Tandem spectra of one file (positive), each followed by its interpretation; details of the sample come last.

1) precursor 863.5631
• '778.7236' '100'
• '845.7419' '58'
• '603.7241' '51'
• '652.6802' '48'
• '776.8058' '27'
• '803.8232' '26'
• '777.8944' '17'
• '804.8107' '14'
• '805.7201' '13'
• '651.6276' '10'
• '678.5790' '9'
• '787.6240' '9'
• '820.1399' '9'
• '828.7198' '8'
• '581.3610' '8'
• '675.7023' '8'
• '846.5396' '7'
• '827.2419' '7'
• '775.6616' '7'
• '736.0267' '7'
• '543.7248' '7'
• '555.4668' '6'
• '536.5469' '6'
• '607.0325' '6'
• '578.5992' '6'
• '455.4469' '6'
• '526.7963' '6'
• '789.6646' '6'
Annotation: Tentative composition C45H84O13P+. Another ion of the same compound would help confirm this. Some main peaks are unassigned, so the spectrum may be mixed. Retention time: 49.9 min.

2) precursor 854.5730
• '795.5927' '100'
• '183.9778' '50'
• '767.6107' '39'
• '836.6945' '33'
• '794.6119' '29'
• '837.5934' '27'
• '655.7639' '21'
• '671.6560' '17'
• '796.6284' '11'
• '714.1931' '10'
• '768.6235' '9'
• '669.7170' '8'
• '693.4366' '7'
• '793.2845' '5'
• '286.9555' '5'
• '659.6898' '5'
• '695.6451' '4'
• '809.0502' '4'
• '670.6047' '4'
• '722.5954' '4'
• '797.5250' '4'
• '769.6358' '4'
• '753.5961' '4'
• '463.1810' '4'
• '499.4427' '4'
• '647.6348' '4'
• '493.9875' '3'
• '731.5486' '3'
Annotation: Tentative composition C43H85NO13P+. Some main peaks are unassigned, so the spectrum may be mixed. Retention time: 49.7 min.

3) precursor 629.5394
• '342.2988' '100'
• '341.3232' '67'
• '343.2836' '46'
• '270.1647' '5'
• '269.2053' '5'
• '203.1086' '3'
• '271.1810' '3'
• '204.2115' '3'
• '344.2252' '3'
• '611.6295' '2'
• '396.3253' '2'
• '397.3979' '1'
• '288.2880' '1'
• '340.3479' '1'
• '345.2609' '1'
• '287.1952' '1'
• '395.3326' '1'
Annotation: Tentative composition C41H71O4+. What was isolated is the M+2 isotope of that ion. Retention time: 50.2 min.

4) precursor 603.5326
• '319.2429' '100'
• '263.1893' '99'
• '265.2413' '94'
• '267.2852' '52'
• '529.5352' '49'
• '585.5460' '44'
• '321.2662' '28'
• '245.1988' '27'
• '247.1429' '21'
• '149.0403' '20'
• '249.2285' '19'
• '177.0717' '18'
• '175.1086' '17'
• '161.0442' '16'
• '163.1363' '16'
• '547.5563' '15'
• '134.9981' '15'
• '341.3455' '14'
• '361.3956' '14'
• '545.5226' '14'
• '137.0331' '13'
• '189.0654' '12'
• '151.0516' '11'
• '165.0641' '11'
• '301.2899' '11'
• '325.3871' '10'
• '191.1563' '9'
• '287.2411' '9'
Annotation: Tentative composition C39H71O4+. Retention time: 50.4 min.

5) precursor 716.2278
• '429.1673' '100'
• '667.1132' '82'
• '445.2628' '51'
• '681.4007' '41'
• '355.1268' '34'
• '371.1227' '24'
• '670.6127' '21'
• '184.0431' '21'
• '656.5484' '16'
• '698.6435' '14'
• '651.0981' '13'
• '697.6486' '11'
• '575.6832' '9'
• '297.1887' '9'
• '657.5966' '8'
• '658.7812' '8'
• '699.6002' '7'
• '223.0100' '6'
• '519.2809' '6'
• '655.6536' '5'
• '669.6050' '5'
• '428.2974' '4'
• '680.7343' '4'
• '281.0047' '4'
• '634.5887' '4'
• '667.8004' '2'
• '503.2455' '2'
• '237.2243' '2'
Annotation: Likely siloxane background ion. This scan alone may not settle the call. (p = 0.93). Retention time: 50.0 min.

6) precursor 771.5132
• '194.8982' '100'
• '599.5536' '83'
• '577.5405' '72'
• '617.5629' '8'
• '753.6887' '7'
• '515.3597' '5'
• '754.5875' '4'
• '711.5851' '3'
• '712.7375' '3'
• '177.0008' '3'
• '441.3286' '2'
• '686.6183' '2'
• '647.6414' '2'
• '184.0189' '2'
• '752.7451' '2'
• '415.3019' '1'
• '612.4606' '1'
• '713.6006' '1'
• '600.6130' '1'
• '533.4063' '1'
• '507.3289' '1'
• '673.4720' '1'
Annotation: Tentative composition C40H77NaO10P+. Another ion of the same compound would help confirm this. Retention time: 50.0 min.

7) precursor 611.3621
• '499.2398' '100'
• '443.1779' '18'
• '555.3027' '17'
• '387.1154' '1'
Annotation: Tentative composition C40H52O3P+. (p = 0.66). Retention time: 50.1 min.
Candidates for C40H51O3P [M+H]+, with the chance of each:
  CC(C)(C)c1ccc(OP(Oc2ccc(-c3ccccc3)cc2)Oc2ccc(C(C)(C)C)cc2C(C)(C)C)c(C(C)(C)C)c1 (in silico), p=0.10
  not listed, p=0.90
Annotated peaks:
  443.1779 C28H28O3P+
  499.2398 C32H36O3P+
  555.3027 C36H44O3P+ loss of C4H8

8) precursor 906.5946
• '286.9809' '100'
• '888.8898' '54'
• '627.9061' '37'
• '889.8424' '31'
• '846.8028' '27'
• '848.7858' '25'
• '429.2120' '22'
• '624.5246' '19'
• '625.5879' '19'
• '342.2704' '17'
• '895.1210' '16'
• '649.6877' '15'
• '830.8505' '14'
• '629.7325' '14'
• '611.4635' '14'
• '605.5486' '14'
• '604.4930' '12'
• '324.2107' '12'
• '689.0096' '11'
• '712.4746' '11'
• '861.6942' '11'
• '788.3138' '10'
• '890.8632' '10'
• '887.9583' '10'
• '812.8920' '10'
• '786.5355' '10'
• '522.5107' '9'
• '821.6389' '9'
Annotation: Tentative composition C47H87NO13P+. What was isolated is the M+2 isotope of that ion. Retention time: 50.2 min.

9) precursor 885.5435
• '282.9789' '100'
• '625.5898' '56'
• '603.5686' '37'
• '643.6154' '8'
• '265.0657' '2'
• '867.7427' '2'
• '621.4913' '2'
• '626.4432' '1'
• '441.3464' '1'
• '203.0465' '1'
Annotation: Likely formula C45H83O13P ([M+Na]+, ion C45H83NaO13P+). This scan alone may not settle the call. (p = 0.87). Retention time: 49.8 min.
Annotated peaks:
  603.5686 C38H76NaO3+

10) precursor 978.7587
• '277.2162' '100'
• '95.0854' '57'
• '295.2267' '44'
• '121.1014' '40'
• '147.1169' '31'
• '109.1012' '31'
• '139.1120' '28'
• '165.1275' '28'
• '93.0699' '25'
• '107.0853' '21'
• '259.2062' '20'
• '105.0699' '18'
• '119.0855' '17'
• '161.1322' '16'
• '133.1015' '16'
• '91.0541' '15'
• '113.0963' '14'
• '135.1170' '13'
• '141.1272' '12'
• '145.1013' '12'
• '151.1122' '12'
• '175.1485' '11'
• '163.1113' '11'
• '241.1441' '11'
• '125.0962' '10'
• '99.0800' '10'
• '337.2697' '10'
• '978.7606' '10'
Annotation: Likely formula C57H100O11 ([M+NH4]+, ion C57H104NO11+). (p = 0.76). Retention time: 49.5 min.
Annotated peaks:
  91.0541 C7H7+
  93.0699 C7H9+
  95.0854 C7H11+
  99.0800 C6H11O+
  105.0699 C8H9+
  107.0853 C8H11+
  109.1012 C8H13+
  113.0963 C7H13O+
  119.0855 C9H11+
  121.1014 C9H13+
  125.0962 C8H13O+
  133.1015 C10H13+
  135.1170 C10H15+
  139.1120 C9H15O+
  141.1272 C9H17O+
  145.1013 C11H13+
  147.1169 C11H15+
  151.1122 C10H15O+
  161.1322 C12H17+
  163.1113 C11H15O+
  165.1275 C11H17O+
  175.1485 C13H19+
  241.1441 C13H21O4+
  259.2062 C18H27O+
  277.2162 C18H29O2+
  295.2267 C18H31O3+
  978.7606 C57H104NO11+ precursor

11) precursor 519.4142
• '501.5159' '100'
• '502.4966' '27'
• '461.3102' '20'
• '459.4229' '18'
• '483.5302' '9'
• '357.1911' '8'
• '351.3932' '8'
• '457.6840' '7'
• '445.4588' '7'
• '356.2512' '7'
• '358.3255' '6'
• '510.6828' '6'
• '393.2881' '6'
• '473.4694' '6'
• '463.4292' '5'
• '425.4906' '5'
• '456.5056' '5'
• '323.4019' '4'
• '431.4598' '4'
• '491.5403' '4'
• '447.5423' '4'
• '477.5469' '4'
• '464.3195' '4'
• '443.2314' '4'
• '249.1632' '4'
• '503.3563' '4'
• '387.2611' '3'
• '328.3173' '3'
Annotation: Tentative composition C31H55N2O4+. This scan alone may not settle the call. Retention time: 49.7 min.

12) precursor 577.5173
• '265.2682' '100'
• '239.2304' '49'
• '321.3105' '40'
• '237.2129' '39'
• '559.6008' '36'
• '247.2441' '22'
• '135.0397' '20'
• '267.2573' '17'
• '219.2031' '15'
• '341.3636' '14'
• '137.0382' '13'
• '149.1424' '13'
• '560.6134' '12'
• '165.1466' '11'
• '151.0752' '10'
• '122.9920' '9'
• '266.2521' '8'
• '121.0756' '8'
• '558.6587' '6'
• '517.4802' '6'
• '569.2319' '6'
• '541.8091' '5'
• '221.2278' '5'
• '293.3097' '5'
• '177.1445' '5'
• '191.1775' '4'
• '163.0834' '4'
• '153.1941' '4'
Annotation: Ion formula C37H69O4+; adduct and structure open. This scan alone may not settle the call. Retention time: 49.7 min.

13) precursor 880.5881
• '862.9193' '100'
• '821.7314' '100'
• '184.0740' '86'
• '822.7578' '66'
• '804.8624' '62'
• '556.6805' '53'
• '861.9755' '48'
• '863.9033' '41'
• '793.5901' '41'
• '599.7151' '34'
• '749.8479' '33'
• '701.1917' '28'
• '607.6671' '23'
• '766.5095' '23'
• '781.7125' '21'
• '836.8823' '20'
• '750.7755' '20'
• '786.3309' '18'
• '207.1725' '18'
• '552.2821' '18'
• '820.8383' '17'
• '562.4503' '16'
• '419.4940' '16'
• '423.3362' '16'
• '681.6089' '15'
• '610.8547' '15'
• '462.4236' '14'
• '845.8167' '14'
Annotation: Tentative composition C45H87NO13P+. Some main peaks are unassigned, so the spectrum may be mixed. Retention time: 50.5 min.

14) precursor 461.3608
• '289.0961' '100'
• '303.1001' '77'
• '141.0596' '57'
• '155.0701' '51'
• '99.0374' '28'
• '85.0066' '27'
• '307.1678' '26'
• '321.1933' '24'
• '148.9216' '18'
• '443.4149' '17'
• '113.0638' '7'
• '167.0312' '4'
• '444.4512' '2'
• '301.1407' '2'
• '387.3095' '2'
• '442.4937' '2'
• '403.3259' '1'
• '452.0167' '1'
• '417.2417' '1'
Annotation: Ion formula C29H49O4+; adduct and structure open. This scan alone may not settle the call. Some main peaks are unassigned, so the spectrum may be mixed. Retention time: 50.4 min.

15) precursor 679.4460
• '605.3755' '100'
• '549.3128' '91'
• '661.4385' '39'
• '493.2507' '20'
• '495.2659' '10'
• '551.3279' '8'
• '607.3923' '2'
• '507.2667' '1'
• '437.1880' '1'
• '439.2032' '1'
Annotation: Precursor loses H2O to 661.4385. Formula candidates: C44H59N2O4+ 0.48. Retention time: 50.2 min.

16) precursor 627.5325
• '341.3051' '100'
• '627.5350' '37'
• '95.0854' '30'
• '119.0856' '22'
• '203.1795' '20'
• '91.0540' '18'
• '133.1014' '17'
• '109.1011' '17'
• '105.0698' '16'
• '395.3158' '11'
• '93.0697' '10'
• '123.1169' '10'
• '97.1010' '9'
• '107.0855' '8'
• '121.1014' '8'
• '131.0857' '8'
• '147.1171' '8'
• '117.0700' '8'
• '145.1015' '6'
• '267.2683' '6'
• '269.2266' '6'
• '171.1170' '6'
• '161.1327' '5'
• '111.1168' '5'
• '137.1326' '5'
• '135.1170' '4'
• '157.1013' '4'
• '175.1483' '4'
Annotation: Tentative composition C41H71O4+. Retention time: 50.2 min.
Annotated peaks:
  91.0540 C7H7+
  93.0697 C7H9+
  95.0854 C7H11+
  97.1010 C7H13+
  105.0698 C8H9+
  107.0855 C8H11+
  109.1011 C8H13+
  111.1168 C8H15+
  117.0700 C9H9+
  119.0856 C9H11+
  121.1014 C9H13+
  123.1169 C9H15+
  131.0857 C10H11+
  133.1014 C10H13+
  135.1170 C10H15+
  137.1326 C10H17+
  145.1015 C11H13+
  147.1171 C11H15+
  157.1013 C12H13+
  161.1327 C12H17+
  171.1170 C13H15+
  175.1483 C13H19+
  203.1795 C15H23+
  267.2683 C18H35O+
  269.2266 C20H29+
  341.3051 C21H41O3+
  395.3158 C24H43O4+
  627.5350 C41H71O4+ precursor

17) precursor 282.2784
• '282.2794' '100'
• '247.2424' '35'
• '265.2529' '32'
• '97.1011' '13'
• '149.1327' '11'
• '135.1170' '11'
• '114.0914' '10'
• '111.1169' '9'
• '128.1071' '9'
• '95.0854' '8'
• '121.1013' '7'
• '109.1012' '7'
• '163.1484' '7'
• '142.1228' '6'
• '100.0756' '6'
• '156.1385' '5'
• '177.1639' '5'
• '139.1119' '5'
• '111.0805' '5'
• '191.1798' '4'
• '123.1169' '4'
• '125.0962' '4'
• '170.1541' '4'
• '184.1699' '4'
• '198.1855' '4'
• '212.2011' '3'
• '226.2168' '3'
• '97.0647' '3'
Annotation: A weak lead: FA 18:1 amide, C18H35NO, [M+H]+. (p = 0.61). Retention time: 49.7 min.
Annotated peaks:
  95.0854 C7H11+
  97.0647 C6H9O+
  97.1011 C7H13+
  100.0756 C5H10NO+
  109.1012 C8H13+
  111.0805 C7H11O+
  111.1169 C8H15+
  114.0914 C6H12NO+
  121.1013 C9H13+
  123.1169 C9H15+
  125.0962 C8H13O+
  128.1071 C7H14NO+
  135.1170 C10H15+
  139.1119 C9H15O+
  142.1228 C8H16NO+
  149.1327 C11H17+
  156.1385 C9H18NO+
  170.1541 C10H20NO+
  184.1699 C11H22NO+ loss of C7H14
  198.1855 C12H24NO+ loss of C6H12
  212.2011 C13H26NO+ loss of C5H10
  226.2168 C14H28NO+ loss of C4H8
  247.2424 C18H31+ loss of H2O + NH3
  265.2529 C18H33O+ loss of NH3
  282.2794 C18H36NO+ precursor

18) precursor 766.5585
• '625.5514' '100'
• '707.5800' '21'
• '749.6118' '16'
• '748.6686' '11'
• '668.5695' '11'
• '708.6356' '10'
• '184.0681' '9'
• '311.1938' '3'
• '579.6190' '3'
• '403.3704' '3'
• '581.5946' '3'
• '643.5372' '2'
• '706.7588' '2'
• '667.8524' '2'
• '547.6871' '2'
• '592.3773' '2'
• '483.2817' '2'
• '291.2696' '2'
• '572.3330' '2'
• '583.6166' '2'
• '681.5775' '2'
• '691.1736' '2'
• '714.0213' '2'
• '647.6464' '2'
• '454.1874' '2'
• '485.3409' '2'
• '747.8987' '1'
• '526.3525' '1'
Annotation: Tentative composition C40H81NO10P+. This scan alone may not settle the call. Retention time: 50.0 min.

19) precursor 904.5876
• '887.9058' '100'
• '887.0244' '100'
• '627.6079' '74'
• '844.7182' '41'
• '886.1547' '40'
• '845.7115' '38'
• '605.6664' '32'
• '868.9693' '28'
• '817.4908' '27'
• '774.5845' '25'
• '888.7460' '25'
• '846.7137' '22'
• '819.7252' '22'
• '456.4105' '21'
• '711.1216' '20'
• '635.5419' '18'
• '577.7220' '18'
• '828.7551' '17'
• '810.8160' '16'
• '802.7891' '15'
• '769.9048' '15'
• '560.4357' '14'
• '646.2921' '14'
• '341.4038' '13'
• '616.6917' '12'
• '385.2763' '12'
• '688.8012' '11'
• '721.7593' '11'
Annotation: Tentative composition C47H87NO13P+. Some main peaks are unassigned, so the spectrum may be mixed. Retention time: 50.1 min.

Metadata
Organism: Homo sapiens
Acquired on: LTQ Orbitrap Velos
Preparation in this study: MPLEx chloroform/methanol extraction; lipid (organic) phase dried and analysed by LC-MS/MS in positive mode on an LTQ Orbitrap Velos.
Time: 24 hours
Method: lipidomics, positive mode
Treatment: MERS-CoV expressing RFP infection
Material: Calu-3 2B4 cells
Project: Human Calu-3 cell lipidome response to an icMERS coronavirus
